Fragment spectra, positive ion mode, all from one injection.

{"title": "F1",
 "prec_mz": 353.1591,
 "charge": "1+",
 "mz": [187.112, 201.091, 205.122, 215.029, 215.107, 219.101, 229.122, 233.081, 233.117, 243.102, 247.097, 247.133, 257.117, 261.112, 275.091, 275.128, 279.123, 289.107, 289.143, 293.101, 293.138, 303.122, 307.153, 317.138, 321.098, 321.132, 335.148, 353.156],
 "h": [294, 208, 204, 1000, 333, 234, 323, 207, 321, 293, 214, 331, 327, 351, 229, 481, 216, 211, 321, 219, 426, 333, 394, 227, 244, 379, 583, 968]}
Losses from the precursor: 2 H2O to 317.138, CH2O2 to 307.153, CH2O2 + H2O to 289.143. No confident formula. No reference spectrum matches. Eluted at 6.4 min.

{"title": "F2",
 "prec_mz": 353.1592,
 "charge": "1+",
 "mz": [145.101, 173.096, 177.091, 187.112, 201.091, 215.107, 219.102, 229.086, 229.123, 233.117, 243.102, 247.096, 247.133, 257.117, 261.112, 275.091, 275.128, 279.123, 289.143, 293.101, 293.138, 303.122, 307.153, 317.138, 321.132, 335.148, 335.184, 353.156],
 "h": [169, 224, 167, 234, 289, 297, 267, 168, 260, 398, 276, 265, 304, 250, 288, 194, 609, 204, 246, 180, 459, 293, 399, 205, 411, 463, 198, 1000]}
Losses from the precursor: 2 H2O to 317.138, C2H4O2 to 293.138, CH2O2 + H2O to 289.143, C6H12O6 to 173.096. By mass alone: 145.101 C11H13+. No confident formula. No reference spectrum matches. Eluted at 6.5 min.

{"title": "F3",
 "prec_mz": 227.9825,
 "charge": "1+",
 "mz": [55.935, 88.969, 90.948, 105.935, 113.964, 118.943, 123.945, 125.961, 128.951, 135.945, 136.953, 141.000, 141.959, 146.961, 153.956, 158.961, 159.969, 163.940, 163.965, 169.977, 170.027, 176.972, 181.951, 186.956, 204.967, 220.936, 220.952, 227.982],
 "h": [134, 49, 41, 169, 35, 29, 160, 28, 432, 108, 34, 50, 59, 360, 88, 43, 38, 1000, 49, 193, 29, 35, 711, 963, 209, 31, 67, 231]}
Likely inorganic or metal-containing ion. Eluted at 6.6 min.

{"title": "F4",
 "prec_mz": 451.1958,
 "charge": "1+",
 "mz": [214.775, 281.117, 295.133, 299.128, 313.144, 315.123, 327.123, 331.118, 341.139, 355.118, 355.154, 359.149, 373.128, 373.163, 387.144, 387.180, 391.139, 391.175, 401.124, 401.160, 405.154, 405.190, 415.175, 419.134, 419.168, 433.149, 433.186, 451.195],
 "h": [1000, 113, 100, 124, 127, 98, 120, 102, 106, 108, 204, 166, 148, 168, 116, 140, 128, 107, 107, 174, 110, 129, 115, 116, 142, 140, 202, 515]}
Losses from the precursor: H2O to 433.186, 2 H2O to 415.175, C2H6O to 405.154, CH2O2 + H2O to 387.180. Fragment formulas: 433.186 C23H29O8+, 401.160 C22H25O7+, 355.154 C21H23O5+. Composition C23H31O9+; not identified further. Eluted at 6.6 min.

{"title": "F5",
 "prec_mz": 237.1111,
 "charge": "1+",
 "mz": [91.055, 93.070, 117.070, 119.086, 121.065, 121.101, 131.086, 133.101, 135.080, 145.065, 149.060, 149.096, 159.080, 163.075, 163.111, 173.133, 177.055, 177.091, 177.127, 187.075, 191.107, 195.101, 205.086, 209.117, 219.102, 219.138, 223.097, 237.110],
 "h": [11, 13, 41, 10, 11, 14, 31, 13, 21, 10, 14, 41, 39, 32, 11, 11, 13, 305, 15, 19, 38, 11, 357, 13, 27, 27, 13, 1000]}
Losses from the precursor: CH4O to 205.086, CH2O2 to 191.107, C2H4O2 to 177.091. By mass alone: 159.080 C11H11O+, 149.096 C10H13O+, 117.070 C9H9+. Formula candidates: C8H18ClN4O2+, score 0.15. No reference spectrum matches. Eluted at 6.1 min.

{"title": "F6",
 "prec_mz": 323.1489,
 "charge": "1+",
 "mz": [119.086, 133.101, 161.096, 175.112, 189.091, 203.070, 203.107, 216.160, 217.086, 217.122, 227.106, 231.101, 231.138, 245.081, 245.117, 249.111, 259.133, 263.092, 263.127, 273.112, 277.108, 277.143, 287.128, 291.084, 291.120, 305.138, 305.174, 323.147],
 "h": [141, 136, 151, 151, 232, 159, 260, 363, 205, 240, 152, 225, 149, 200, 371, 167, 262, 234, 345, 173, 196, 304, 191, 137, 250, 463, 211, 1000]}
Losses from the precursor: 2 H2O to 287.128, CH2O2 to 277.143, C2H6O to 277.108, CH2O2 + H2O to 259.133. By mass alone: 133.101 C10H13+, 119.086 C9H11+. No confident formula. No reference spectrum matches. Eluted at 6.1 min.

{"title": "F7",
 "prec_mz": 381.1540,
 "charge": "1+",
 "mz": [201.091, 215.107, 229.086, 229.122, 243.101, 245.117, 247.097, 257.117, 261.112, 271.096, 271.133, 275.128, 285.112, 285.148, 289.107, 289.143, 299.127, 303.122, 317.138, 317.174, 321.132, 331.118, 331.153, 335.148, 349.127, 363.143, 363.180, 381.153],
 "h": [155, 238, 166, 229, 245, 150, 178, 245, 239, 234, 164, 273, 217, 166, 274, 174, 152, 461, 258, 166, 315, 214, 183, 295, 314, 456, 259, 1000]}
Losses from the precursor: CH2O2 to 335.148, CH2O2 + H2O to 317.138, C6H12O6 to 201.091. Fragments: 317.138 C18H21O5+, 275.128 C16H19O4+, 257.117 C16H17O3+, 243.101 C15H15O3+. Likely formula C19H24O8 ([M+H]+, ion C19H25O8+). Eluted at 6.3 min.

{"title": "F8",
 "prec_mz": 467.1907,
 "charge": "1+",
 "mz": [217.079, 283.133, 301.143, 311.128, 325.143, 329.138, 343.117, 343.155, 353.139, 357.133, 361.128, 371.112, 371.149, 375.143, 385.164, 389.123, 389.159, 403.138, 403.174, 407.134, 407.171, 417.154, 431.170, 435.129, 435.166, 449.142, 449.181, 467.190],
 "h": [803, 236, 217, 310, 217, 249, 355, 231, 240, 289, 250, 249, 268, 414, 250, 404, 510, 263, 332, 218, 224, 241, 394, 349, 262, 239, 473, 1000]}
Losses from the precursor: H2O to 449.181, CH4O to 435.166, 2 H2O to 431.170, C2H4O2 to 407.171. Assigned ions: 449.181 C23H29O9+, 431.170 C23H27O8+, 389.123 C20H21O8+. Composition C23H31O10+; not identified further. Eluted at 6.4 min.

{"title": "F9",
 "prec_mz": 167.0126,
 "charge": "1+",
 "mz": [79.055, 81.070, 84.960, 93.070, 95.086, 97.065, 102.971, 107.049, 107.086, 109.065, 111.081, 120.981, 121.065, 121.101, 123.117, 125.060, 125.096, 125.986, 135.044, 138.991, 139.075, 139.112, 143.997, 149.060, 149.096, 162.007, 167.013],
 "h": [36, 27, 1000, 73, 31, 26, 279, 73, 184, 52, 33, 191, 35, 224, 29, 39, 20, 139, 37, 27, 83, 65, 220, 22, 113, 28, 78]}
Likely inorganic or metal-containing ion. This scan alone may not settle the call. Eluted at 6.6 min.

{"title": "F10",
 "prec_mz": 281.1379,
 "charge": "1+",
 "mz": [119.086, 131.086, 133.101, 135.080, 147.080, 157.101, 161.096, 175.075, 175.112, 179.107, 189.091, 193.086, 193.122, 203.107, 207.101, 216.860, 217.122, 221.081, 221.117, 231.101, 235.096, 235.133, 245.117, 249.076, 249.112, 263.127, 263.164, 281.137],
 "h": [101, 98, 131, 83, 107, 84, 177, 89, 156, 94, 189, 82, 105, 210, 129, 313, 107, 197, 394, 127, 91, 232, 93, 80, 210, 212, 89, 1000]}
Losses from the precursor: H2O to 263.127, CH4O to 249.112, CH2O2 to 235.133, C2H4O2 to 221.117. By mass alone: 161.096 C11H13O+, 133.101 C10H13+, 119.086 C9H11+. No confident formula. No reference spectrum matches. Eluted at 6.4 min.

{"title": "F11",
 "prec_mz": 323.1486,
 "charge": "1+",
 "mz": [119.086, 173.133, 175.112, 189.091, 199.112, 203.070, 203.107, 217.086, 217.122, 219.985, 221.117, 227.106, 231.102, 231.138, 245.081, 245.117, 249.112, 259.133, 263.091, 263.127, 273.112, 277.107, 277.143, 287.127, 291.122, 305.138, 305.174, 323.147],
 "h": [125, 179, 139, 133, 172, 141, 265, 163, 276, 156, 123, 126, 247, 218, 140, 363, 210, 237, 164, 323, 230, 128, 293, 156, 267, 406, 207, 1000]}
Losses from the precursor: H2O to 305.138, 2 H2O to 287.127, CH2O2 to 277.143, CH2O2 + H2O to 259.133. By mass alone: 173.133 C13H17+, 119.086 C9H11+. No confident formula. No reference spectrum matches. Eluted at 6.5 min.

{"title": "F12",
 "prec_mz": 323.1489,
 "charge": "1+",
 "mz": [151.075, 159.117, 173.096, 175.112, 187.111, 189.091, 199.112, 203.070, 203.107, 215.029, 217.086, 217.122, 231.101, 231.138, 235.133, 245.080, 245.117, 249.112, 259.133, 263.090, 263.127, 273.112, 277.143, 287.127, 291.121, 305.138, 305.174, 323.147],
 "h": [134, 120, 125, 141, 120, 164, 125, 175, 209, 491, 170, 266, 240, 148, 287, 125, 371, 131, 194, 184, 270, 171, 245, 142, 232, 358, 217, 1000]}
Losses from the precursor: CH2O2 to 277.143, CH2O2 + H2O to 259.133. By mass alone: 159.117 C12H15+. No confident formula. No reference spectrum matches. Eluted at 6.3 min.

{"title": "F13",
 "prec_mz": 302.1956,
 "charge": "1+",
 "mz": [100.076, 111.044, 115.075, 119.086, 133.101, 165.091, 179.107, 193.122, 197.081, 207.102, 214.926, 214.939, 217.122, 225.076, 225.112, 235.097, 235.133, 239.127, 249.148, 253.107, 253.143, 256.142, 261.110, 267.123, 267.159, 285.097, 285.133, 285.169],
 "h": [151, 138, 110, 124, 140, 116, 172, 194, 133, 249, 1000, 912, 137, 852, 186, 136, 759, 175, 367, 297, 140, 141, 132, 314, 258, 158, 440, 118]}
Losses from the precursor: NH3 to 285.169, H2O + NH3 to 267.159. By mass alone: 133.101 C10H13+, 111.044 C6H7O2+, 100.076 C5H10NO+. No confident formula. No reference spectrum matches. Eluted at 6.4 min.

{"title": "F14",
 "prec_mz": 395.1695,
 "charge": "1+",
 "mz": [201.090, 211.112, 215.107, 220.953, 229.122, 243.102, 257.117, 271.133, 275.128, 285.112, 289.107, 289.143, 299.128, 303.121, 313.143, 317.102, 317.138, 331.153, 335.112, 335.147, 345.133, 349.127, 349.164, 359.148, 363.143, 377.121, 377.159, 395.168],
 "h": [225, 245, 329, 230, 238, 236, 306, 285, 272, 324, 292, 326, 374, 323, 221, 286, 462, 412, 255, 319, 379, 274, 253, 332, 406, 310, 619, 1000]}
Losses from the precursor: H2O to 377.159, CH4O to 363.143, 2 H2O to 359.148, CH2O2 + H2O to 331.153. No confident formula. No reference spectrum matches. Eluted at 6.1 min.

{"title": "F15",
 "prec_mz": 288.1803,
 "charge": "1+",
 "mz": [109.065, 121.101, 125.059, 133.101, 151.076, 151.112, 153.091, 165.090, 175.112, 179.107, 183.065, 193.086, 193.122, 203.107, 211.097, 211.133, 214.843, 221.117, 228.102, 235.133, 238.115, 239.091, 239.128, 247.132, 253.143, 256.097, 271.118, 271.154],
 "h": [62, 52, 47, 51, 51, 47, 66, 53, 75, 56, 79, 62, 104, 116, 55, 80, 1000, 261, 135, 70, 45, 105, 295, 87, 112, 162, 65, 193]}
Losses from the precursor: NH3 to 271.154, H2O + NH3 to 253.143. Peaks explained: 239.128 C13H19O4+, 221.117 C13H17O3+. Composition C14H26NO5+; not identified further. Eluted at 6.4 min.

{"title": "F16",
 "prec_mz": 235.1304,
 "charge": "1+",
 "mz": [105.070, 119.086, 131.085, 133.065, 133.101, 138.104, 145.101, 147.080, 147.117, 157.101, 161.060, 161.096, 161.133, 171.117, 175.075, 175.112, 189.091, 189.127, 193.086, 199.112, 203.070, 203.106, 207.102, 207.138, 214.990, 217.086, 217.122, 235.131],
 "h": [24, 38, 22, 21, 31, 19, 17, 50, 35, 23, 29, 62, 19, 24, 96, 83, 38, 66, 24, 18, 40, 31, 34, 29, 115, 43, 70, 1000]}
Best ion formula, uncertain: C12H20NaO3+. This scan alone may not settle the call. Eluted at 6.5 min.

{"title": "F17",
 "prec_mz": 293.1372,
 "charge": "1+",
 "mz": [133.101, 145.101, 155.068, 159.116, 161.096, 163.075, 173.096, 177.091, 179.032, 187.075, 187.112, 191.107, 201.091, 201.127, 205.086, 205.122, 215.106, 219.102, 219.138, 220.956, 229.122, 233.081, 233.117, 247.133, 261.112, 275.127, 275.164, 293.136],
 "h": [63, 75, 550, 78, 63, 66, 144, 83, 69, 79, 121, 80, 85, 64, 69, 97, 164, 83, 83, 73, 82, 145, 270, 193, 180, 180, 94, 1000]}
Losses from the precursor: H2O to 275.127, CH4O to 261.112, CH2O2 to 247.133, C2H4O2 to 233.117. By mass alone: 173.096 C12H13O+, 145.101 C11H13+, 133.101 C10H13+. No confident formula. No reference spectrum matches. Eluted at 6.4 min.

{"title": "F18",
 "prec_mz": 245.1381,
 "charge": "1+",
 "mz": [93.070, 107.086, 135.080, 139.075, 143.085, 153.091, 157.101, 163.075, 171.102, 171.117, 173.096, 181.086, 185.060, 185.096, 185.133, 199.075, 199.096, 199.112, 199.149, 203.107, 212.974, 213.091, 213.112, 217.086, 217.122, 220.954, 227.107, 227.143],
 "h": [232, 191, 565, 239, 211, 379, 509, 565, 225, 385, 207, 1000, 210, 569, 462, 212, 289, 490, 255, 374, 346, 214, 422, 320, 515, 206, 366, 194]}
Losses from the precursor: CH4O to 213.112, C2H6O to 199.096. Composition C12H21O5+; not identified further. This scan alone may not settle the call. Eluted at 6.6 min.

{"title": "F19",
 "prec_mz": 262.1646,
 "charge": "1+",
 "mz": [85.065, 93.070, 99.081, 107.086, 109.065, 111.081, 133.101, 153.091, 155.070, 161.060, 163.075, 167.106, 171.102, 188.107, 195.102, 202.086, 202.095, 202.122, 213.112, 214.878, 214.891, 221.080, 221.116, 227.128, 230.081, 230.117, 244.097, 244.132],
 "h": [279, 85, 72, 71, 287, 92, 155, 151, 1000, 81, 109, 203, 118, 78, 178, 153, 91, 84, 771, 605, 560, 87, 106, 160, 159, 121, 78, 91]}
Losses from the precursor: H2O + NH3 to 227.128, C3H9NO2 to 171.102. Assigned ions: 213.112 C11H17O4+, 167.106 C10H15O2+, 109.065 C7H9O+, 85.065 C5H9O+. Likely formula C12H20O5 ([M+NH4]+, ion C12H24NO5+). Eluted at 6.3 min.

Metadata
Study organism: Synechococcus and Environmental
Instrument: Q-Exactive HF
Preparation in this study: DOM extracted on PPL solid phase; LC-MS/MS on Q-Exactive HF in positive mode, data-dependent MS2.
Run details: method: Q-Exactive HF, positive mode, MS2
Data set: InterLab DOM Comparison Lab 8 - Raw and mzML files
